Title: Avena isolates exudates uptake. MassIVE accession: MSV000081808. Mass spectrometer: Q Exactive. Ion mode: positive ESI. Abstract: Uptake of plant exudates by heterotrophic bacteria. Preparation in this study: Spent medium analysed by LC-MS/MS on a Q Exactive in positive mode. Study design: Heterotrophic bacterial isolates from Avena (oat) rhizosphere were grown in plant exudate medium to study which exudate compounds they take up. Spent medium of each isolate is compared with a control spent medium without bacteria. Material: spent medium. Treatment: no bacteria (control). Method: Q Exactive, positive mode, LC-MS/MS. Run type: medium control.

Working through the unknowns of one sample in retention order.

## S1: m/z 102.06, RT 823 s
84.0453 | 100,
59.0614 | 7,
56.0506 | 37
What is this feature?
Unassigned.

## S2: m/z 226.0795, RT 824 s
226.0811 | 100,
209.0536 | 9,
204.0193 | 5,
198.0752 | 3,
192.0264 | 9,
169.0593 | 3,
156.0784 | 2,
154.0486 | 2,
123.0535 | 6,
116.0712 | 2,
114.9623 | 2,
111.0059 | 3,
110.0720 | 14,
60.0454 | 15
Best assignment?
Low-mass fragments fit 116.0712 C5H10NO2+, 60.0454 C2H6NO+.

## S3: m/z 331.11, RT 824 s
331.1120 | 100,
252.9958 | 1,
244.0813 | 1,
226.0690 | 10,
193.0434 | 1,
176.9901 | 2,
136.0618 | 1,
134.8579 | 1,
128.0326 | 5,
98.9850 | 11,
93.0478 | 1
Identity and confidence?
No confident match or formula.

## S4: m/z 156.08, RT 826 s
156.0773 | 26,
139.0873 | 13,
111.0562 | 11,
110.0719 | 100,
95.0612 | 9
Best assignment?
No confident match or formula.

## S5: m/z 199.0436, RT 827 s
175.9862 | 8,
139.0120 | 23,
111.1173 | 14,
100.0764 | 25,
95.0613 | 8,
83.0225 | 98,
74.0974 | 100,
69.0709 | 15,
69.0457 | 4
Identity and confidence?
Low-mass fragments fit 69.0709 C5H9+.

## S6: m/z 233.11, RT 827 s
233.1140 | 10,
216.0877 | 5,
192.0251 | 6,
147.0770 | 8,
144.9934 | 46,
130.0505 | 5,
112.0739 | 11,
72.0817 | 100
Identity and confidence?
Low-mass fragments fit 72.0817 C4H10N+.

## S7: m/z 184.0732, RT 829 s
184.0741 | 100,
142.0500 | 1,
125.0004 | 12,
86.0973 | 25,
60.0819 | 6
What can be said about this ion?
Low-mass fragments fit 86.0973 C5H12N+, 60.0819 C3H10N+.

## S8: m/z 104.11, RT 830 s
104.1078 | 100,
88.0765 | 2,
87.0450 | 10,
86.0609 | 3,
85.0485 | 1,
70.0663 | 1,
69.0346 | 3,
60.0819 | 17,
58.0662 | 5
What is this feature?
Low-mass fragments fit 58.0662 C3H8N+.

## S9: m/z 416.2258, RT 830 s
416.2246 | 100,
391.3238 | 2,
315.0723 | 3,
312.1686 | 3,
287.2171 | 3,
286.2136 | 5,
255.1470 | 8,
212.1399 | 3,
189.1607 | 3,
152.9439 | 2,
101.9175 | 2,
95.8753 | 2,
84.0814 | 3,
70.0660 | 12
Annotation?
Low-mass fragments fit 84.0814 C5H10N+, 70.0660 C4H8N+. Possible markers: 84.0814 (lysine or pipecolate immonium), 70.0660 (proline immonium).

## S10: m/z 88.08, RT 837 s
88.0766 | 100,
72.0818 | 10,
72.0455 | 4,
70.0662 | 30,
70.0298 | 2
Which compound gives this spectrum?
No confident match or formula.

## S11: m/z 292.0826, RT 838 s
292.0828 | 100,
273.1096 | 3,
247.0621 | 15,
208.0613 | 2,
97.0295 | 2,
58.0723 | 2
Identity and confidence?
Low-mass fragments fit 97.0295 C5H5O2+.

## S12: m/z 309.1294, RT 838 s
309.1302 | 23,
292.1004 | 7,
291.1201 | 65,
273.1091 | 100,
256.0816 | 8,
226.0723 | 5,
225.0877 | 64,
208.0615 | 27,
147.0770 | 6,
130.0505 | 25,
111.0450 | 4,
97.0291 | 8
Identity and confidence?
Low-mass fragments fit 147.0770 C5H11N2O3+, 130.0505 C5H8NO3+, 97.0291 C5H5O2+.

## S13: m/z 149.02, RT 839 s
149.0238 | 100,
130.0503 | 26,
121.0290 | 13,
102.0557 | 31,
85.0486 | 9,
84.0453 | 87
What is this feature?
Unassigned.

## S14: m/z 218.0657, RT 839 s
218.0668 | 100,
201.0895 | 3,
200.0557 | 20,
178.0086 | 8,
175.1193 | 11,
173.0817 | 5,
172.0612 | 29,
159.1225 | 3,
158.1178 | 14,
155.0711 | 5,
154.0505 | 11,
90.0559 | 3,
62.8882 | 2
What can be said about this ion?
Low-mass fragments fit 155.0711 C8H11O3+, 154.0505 C7H8NO3+, 90.0559 C3H8NO2+.

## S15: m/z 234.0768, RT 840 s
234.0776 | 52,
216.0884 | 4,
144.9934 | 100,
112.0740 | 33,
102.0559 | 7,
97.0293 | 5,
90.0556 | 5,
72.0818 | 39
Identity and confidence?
Low-mass fragments fit 102.0559 C4H8NO2+.

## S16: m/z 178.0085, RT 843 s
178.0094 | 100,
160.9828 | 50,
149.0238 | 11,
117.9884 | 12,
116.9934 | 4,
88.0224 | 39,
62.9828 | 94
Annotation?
Likely inorganic or metal-containing ion.

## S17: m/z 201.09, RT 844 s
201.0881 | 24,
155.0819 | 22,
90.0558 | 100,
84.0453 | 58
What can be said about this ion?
Not annotated.

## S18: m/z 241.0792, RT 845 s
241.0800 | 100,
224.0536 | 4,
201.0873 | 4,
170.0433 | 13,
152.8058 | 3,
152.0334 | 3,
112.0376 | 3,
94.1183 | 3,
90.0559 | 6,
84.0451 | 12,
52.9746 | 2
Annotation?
Low-mass fragments fit 90.0559 C3H8NO2+, 84.0451 C4H6NO+. Possible markers: 84.0451 (glutamate or glutamine fragment).

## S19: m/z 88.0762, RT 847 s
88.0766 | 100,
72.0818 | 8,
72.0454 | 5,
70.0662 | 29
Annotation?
Low-mass fragments fit 72.0818 C4H10N+, 72.0454 C3H6NO+, 70.0662 C4H8N+. Possible markers: 70.0662 (proline immonium).

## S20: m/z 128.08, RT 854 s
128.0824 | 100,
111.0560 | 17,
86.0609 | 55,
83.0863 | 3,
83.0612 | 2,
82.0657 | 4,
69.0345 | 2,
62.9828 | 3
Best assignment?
No confident match or formula.

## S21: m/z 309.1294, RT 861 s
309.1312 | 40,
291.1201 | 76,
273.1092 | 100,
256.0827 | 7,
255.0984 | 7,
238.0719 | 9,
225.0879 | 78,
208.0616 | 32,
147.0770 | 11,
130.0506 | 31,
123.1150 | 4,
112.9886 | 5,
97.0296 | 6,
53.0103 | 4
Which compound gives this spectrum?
Low-mass fragments fit 147.0770 C5H11N2O3+, 130.0506 C5H8NO3+, 97.0296 C5H5O2+.

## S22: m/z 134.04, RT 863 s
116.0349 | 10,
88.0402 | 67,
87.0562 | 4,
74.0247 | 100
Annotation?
Unassigned.

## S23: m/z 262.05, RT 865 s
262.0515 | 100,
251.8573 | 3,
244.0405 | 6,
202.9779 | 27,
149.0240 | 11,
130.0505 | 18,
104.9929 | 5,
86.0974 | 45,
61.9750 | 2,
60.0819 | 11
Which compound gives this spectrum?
Low-mass fragments fit 130.0505 C5H8NO3+, 86.0974 C5H12N+, 60.0819 C3H10N+. Possible markers: 86.0974 (leucine or isoleucine immonium).

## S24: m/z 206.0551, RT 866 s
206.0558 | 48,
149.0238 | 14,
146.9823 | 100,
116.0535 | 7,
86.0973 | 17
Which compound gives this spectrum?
No confident match or formula.

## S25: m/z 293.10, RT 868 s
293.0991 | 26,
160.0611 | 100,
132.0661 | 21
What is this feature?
Low-mass fragments fit 132.0661 C5H10NO3+.

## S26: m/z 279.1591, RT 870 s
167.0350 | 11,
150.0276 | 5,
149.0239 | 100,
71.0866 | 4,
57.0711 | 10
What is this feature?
Not annotated.

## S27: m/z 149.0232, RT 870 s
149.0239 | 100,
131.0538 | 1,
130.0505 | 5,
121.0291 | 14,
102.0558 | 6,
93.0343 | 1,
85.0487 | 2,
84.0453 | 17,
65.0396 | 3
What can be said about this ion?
Low-mass fragments fit 102.0558 C4H8NO2+, 93.0343 C6H5O+, 84.0453 C4H6NO+, 65.0396 C5H5+. Possible markers: 84.0453 (glutamate or glutamine fragment).

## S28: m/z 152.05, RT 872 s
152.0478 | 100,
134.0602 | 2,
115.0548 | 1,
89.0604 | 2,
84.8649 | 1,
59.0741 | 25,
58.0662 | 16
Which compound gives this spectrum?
Low-mass fragments fit 89.0604 C4H9O2+, 58.0662 C3H8N+.

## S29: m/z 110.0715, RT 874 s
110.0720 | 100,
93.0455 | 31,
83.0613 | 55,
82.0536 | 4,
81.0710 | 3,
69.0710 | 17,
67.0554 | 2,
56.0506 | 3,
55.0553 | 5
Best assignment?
Low-mass fragments fit 93.0455 C5H5N2+, 83.0613 C4H7N2+, 55.0553 C4H7+.
